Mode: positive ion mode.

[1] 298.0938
148.0392/100% <C8H6NO2+ (C5H10O5 lost)>, 262.0728/79% <C13H12NO5+ (2 H2O lost)>, 198.0545/56% <C12H8NO2+ (CH8O5 lost)>, 146.0595/55% <C9H8NO+ (C4H8O6 lost)>, 164.0945/54%, 216.0626/54%, 166.0480/47%, 234.0753/43% <C12H12NO4+ (CH2O2 + H2O lost)>, 194.0796/40% <C10H12NO3+ (C3H4O4 lost)>, 135.0329/37%
Annotation: Tentative composition C13H16NO7+. tR 1.1 min.

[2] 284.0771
135.0313/100%, 220.0608/94% <C11H10NO4+ (CH2O2 + H2O lost)>, 202.0509/89% <C11H8NO3+ (CH6O4 lost)>, 248.0550/73% <C12H10NO5+ (2 H2O lost)>, 153.0396/62% <C4H9O6+ (C8H5NO lost)>, 132.0437/35% <C8H6NO+ (C4H8O6 lost)>, 165.0543/35% <C9H9O3+ (C3H5NO4 lost)>, 178.0505/31% <C9H8NO3+ (C3H6O4 lost)>, 221.0616/28%, 148.0404/27% <C8H6NO2+ (C4H8O5 lost)>
Annotation: [M+H]+ of C12H13NO7, probably O=C(O)CCC(Nc1c(O)cccc1C(=O)O)C(=O)O. tR 1.4 min.
Candidates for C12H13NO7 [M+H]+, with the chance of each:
  O=C(O)CCC(Nc1c(O)cccc1C(=O)O)C(=O)O 76%
  O=C(O)CCC(Nc1cc(C(=O)O)ccc1O)C(=O)O 22%
  something else 2%

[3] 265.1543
120.0811/100% <C8H10N+ (C6H11NO3 lost)>, 103.0533/38% <C8H7+ (C6H14N2O3 lost)>, 122.0716/23%, 144.0487/19%, 107.0468/19% <C2H7N2O3+ (C12H14 lost)>, 204.0671/17%, 163.0982/17%, 121.0799/15%, 173.0555/14%, 172.0396/14%
Annotation: Tentative composition C14H21N2O3+. tR 1.7 min.

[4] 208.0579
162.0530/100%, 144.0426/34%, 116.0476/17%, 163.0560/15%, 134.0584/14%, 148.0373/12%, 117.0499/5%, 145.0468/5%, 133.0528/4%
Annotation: Tentative composition C10H10NO4+. A better scan would help confirm this. tR 1.9 min.

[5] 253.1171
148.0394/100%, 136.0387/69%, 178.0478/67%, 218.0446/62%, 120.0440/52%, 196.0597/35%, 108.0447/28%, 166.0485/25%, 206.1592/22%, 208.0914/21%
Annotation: Ion C12H17N2O4+, likely [M+H]+ of C12H16N2O4; structure open. Some main peaks are unassigned, so the spectrum may be mixed. tR 1.7 min.

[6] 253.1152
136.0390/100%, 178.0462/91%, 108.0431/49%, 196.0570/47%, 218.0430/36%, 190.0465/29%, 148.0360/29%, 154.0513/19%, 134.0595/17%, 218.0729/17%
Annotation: Tentative composition C12H17N2O4+. A better scan would help confirm this. Some main peaks are unassigned, so the spectrum may be mixed. tR 1.9 min.

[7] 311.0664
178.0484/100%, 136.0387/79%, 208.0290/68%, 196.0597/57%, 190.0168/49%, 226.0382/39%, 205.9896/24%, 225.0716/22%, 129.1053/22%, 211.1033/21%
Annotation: Tentative composition C16H11N2O5+. This ion alone may not settle the call. tR 1.4 min.

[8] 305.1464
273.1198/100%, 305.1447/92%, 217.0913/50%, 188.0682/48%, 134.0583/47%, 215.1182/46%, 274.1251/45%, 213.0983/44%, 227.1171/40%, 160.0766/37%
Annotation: Neutral losses: CH4O to 273.1198. tR 1.8 min.

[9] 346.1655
178.0500/100% <C9H8NO3+ (C10H16O2 lost)>, 285.1360/90%, 196.0600/79% <C9H10NO4+ (C10H14O lost)>, 136.0393/51% <C7H6NO2+>, 284.1232/41%, 186.0930/33% <C12H12NO+ (C7H12O4 lost)>, 154.0468/25%, 148.0387/22% <C8H6NO2+ (C11H18O3 lost)>, 185.0800/22% <C9H13O4+ (C10H11NO lost)>, 302.1219/21%
Annotation: Tentative composition C19H24NO5+. A better scan would help confirm this. tR 1.2 min.

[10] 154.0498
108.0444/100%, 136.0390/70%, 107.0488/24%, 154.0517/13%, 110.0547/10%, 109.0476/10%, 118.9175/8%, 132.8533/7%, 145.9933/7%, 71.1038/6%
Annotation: Neutral losses: H2O to 136.0390, CH2O2 to 108.0444. Candidate ion formulas, none certain: C7H8NO3+ 0.90. Top candidate: [M+H]+ of C7H7NO3. Under C7H8NO3+: assigned ions: 136.0390 C7H6NO2+, 108.0444 C6H6NO+. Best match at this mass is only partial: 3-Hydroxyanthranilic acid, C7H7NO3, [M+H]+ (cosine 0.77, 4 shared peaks). tR 1.7 min.

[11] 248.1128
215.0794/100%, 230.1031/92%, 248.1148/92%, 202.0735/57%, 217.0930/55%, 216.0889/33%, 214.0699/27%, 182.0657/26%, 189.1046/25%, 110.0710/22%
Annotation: Neutral losses: H2O to 230.1031, CH4O to 216.0889. Candidate ion formulas, none certain: C11H22NOS2+ 0.09. tR 1.0 min.

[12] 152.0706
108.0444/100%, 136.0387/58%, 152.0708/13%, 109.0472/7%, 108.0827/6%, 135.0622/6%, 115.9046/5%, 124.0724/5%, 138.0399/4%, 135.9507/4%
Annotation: Candidate ion formulas, none certain: C8H10NO2+ 0.90. Top candidate: [M+H]+ of C8H9NO2. Under C8H10NO2+: fragments: 136.0387 C7H6NO2+, 108.0827 C7H10N+, 108.0444 C6H6NO+. tR 1.2 min.

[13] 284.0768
202.0483/100% <C11H8NO3+ (CH6O4 lost)>, 248.0539/77% <C12H10NO5+ (2 H2O lost)>, 135.0308/73%, 220.0591/51% <C11H10NO4+ (CH2O2 + H2O lost)>, 174.0540/34% <C10H8NO2+ (C2H6O5 lost)>, 153.0403/33% <C4H9O6+ (C8H5NO lost)>, 238.0694/31% <C11H12NO5+ (CH2O2 lost)>, 172.0427/28%, 165.0527/26%, 132.0464/25% <C8H6NO+ (C4H8O6 lost)>
Annotation: [M+H]+ of C12H13NO7; probably O=C(O)CCC(Nc1c(O)cccc1C(=O)O)C(=O)O or a near isomer. Likely class: Carboxylic acids and derivatives. tR 1.4 min.
Candidates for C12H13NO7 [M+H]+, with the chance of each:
  O=C(O)CCC(Nc1c(O)cccc1C(=O)O)C(=O)O 35%
  O=C(O)CCC(Nc1cc(C(=O)O)ccc1O)C(=O)O 5%
  something else 60%

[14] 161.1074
144.0802/100% <C10H10N+ (NH3 lost)>, 143.0721/52%, 115.0541/20% <C9H7+ (CH6N2 lost)>, 117.0660/14%, 145.0819/14%, 155.0584/12%, 116.0598/8%, 127.0597/8%, 91.0551/7% <C7H7+ (C3H6N2 lost)>, 106.0280/5%
Annotation: [M+H]+ of C10H12N2, probably Tryptamine, NCCc1c[nH]c2ccccc12. tR 1.4 min.
Candidates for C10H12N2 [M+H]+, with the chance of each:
  Tryptamine, NCCc1c[nH]c2ccccc12 82%
  something else 18%

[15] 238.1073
202.0867/100% <C12H12NO2+ (2 H2O lost)>, 136.0414/36%, 146.0961/33% <C10H12N+ (C2H4O4 lost)>, 148.0400/31% <C8H6NO2+ (C4H10O2 lost)>, 174.0903/30% <C11H12NO+ (CH2O2 + H2O lost)>, 218.0928/29%, 158.0936/26%, 151.1199/20%, 178.0497/19% <C9H8NO3+ (C3H8O lost)>, 152.0538/19%
Annotation: Tentative composition C12H16NO4+. tR 1.4 min.

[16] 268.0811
172.0374/100%, 162.0551/45% <C9H8NO2+ (C3H6O4 lost)>, 190.0490/44% <C10H8NO3+ (C2H6O3 lost)>, 214.0502/41% <C12H8NO3+ (3 H2O lost)>, 135.0325/40%, 96.0468/37%, 136.0773/33% <C8H10NO+ (C4H4O5 lost)>, 176.0694/31% <C10H10NO2+ (C2H4O4 lost)>, 232.0613/30% <C12H10NO4+ (2 H2O lost)>, 153.0450/27%
Annotation: Tentative composition C12H14NO6+. tR 1.5 min.
Candidates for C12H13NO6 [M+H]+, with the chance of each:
  O=C(O)c1cccc2c1NC1OCC(O)CC1(O)O2 38%
  COc1cc(C#N)cc(C(O)C(O)CC(=O)O)c1O 11%
  3,4-dihydroxy-4-(3-oxo-4H-1,4-benzoxazin-6-yl)butanoic acid, O=C(O)CC(O)C(O)c1ccc2c(c1)NC(=O)CO2 5%
  something else 46%

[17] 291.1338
274.1083/100% <C15H16NO4+ (NH3 lost)>, 273.1248/91% <C15H17N2O3+ (H2O lost)>, 291.1357/71% <C15H19N2O4+ (precursor)>, 228.1032/58% <C14H14NO2+ (CH5NO2 lost)>, 218.1054/50%, 223.9968/46%, 136.0762/43% <C8H10NO+ (C7H9NO3 lost)>, 196.0083/42%, 164.0705/41% <C9H10NO2+ (C6H9NO2 lost)>, 205.9882/39%
Annotation: Tentative composition C15H19N2O4+. tR 1.3 min.

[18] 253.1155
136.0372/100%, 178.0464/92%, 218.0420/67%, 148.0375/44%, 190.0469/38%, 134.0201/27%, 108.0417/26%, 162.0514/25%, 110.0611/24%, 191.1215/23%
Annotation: Tentative composition C12H17N2O4+. A better scan would help confirm this. Some main peaks are unassigned, so the spectrum may be mixed. tR 1.9 min.

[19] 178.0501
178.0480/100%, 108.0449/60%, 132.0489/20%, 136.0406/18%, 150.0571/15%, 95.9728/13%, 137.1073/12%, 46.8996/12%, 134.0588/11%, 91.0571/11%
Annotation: Tentative composition C9H8NO3+. tR 1.7 min.

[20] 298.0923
262.0702/100% <C13H12NO5+ (2 H2O lost)>, 148.0392/58% <C8H6NO2+ (C5H10O5 lost)>, 198.0552/50% <C12H8NO2+ (CH8O5 lost)>, 244.0601/46% <C13H10NO4+ (3 H2O lost)>, 280.0770/39%, 134.0218/34%, 166.0500/32% <C8H8NO3+ (C5H8O4 lost)>, 135.0324/32%, 120.0807/31% <C8H10N+ (C5H6O7 lost)>, 216.0658/31% <C12H10NO3+ (CH6O4 lost)>
Annotation: Tentative composition C13H16NO7+. tR 1.1 min.

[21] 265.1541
120.0810/100% <C8H10N+ (C6H11NO3 lost)>, 172.0393/34%, 103.0529/21% <C8H7+ (C6H14N2O3 lost)>, 162.0577/20%, 146.0230/20%, 158.0589/19%, 119.0739/18%, 107.0496/18% <C7H7O+ (C7H14N2O2 lost)>, 122.0731/16%, 151.0803/16%
Annotation: Ion C14H21N2O3+, likely [M+H]+ of C14H20N2O3; structure open. A better scan would help confirm this. tR 1.7 min.
Candidates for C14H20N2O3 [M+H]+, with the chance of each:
  Phenylalanylvaline, CC(C)C(NC(=O)C(N)Cc1ccccc1)C(=O)O 12%
  something else 88%

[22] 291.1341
291.1337/100% <C15H19N2O4+ (precursor)>, 273.1222/96% <C15H17N2O3+ (H2O lost)>, 205.9877/83%, 274.1093/82% <C15H16NO4+ (NH3 lost)>, 136.0760/69% <C8H10NO+ (C7H9NO3 lost)>, 164.0709/59% <C9H10NO2+ (C6H9NO2 lost)>, 224.0009/58%, 177.9933/55%, 229.1344/44% <C14H17N2O+ (CH2O3 lost)>, 218.1055/44%
Annotation: Ion C15H19N2O4+, likely [M+H]+ of C15H18N2O4; structure open. tR 1.3 min.

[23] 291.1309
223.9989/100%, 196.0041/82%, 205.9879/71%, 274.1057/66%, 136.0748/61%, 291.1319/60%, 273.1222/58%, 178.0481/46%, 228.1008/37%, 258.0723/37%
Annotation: Tentative composition C15H19N2O4+. A better scan would help confirm this. tR 1.8 min.

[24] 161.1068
144.0805/100% <C10H10N+ (NH3 lost)>, 143.0734/43%, 117.0657/23%, 115.0541/20% <C9H7+ (CH6N2 lost)>, 155.0617/14%, 127.0542/9%, 118.0719/8%, 142.0595/8%, 145.0823/8%, 116.0530/8%
Annotation: [M+H]+ of C10H12N2, probably Tryptamine, NCCc1c[nH]c2ccccc12. Likely class: Indoles and derivatives. tR 1.4 min.
Candidates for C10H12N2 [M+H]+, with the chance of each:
  Tryptamine, NCCc1c[nH]c2ccccc12 80%
  something else 20%

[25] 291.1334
273.1223/100% <C15H17N2O3+ (H2O lost)>, 274.1093/60% <C15H16NO4+ (NH3 lost)>, 291.1331/57% <C15H19N2O4+ (precursor)>, 136.0750/54% <C8H10NO+ (C7H9NO3 lost)>, 230.0484/43%, 119.0552/39%, 196.0743/39% <C13H10NO+ (C2H9NO3 lost)>, 271.1081/39%, 129.1021/36% <C6H13N2O+ (C9H6O3 lost)>, 205.9892/35%
Annotation: Tentative composition C15H19N2O4+. tR 1.1 min.

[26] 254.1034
218.0813/100% <C12H12NO3+ (2 H2O lost)>, 136.0393/71% <C7H6NO2+ (C5H10O3 lost)>, 160.0748/42% <C10H10NO+ (C2H6O4 lost)>, 108.0452/42% <C6H6NO+ (C6H10O4 lost)>, 192.0637/36% <C10H10NO3+ (C2H6O2 lost)>, 178.0520/34% <C9H8NO3+ (C3H8O2 lost)>, 136.0800/29%, 120.0799/27% <C8H10N+ (C4H6O5 lost)>, 134.0241/26% <C7H4NO2+ (C5H12O3 lost)>, 122.0244/22% <C6H4NO2+ (C6H12O3 lost)>
Annotation: Tentative composition C12H16NO5+. A better scan would help confirm this. tR 1.1 min.

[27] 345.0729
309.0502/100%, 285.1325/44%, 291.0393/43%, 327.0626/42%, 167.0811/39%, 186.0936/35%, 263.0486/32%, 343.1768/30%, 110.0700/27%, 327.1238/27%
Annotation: Tentative composition C16H13N2O7+. A better scan would help confirm this. tR 1.1 min.

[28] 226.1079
135.0321/100%, 190.0857/75% <C11H12NO2+ (2 H2O lost)>, 136.0374/58%, 126.0546/57% <C6H8NO2+ (C5H8O2 lost)>, 108.0446/43% <C6H6NO+ (C5H10O3 lost)>, 161.1060/39%, 188.0691/33%, 148.0379/31% <C8H6NO2+ (C3H10O2 lost)>, 153.0425/30%, 162.0922/29% <C10H12NO+ (CH2O2 + H2O lost)>
Annotation: Tentative composition C11H16NO4+. tR 1.2 min.

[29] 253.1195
148.0386/100% <C8H6NO2+ (C4H11NO2 lost)>, 136.0387/88% <C7H6NO2+ (C5H11NO2 lost)>, 178.0484/73% <C9H8NO3+ (C3H9NO lost)>, 120.0461/59% <C7H6NO+ (C5H11NO3 lost)>, 166.0502/39% <C8H8NO3+ (C4H9NO lost)>, 196.0583/39%, 218.0432/26%, 108.0459/24% <C6H6NO+ (C6H11NO3 lost)>, 190.0518/22% <C10H8NO3+ (C2H9NO lost)>, 126.0677/18%
Annotation: Ion C12H17N2O4+, likely [M+H]+ of C12H16N2O4; structure open. A better scan would help confirm this. tR 1.7 min.

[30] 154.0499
108.0445/100% <C6H6NO+ (CH2O2 lost)>, 136.0394/63% <C7H6NO2+ (H2O lost)>, 137.0417/11%, 109.0471/11%, 152.0704/7%, 134.0580/4%
Annotation: Ion C7H8NO3+, likely [M+H]+ of C7H7NO3; structure open. A better scan would help confirm this. tR 1.0 min.
Candidates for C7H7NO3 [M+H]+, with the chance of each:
  5-Aminosalicylic acid, Nc1ccc(O)c(C(=O)O)c1 20%
  O=C1C=CC(CO)=CC1=NO 6%
  3-Hydroxyanthranilic acid, Nc1c(O)cccc1C(=O)O 4%
  2-Amino-5-hydroxybenzoic acid, Nc1ccc(O)cc1C(=O)O 3%
  something else 67%

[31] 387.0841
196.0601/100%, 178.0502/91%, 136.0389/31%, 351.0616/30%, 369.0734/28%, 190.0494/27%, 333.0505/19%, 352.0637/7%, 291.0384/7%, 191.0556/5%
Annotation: Neutral losses: H2O to 369.0734, 2 H2O to 351.0616, 3 H2O to 333.0505. Candidate ion formulas, none certain: C18H15N2O8+ 0.29. tR 1.4 min.

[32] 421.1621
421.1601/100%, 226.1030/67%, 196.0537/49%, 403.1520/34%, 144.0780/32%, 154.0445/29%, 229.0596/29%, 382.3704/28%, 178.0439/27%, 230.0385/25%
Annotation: Neutral losses: H2O to 403.1520. Candidate ion formulas, none certain: C17H29N2O8S+ 0.29. tR 2.0 min.

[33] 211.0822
136.0392/100% <C7H6NO2+ (CH5N3O lost)>, 154.0575/50%, 108.0453/49% <C6H6NO+ (C2H5N3O2 lost)>, 178.0492/43%, 196.0575/40%, 211.0842/22% <C8H11N4O3+ (precursor)>, 126.0675/16% <C5H8N3O+ (C3H3NO2 lost)>, 137.0455/14%, 139.0374/13%, 135.0308/12% <C5H3N4O+ (C3H8O2 lost)>
Annotation: [M+H]+ of C8H10N4O3; best candidate, uncertain: 1,3,7-trimethyluric acid, Cn1c(=O)c2c(nc(O)n2C)n(C)c1=O. tR 1.4 min.
Candidates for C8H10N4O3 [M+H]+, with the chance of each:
  1,3,7-trimethyluric acid, Cn1c(=O)c2c(nc(O)n2C)n(C)c1=O 58%
  something else 42%

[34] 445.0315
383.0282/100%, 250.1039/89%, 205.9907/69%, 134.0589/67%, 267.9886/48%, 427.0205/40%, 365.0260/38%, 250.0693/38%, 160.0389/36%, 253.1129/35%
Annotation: Neutral losses: H2O to 427.0205. tR 1.8 min.

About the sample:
Source: Homo sapiens
Mass spectrometer: maXis
Study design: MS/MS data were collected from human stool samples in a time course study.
Method: maXis instrument, MS/MS
Material: stool
Study: Human Stool Study from Human Stool
Repository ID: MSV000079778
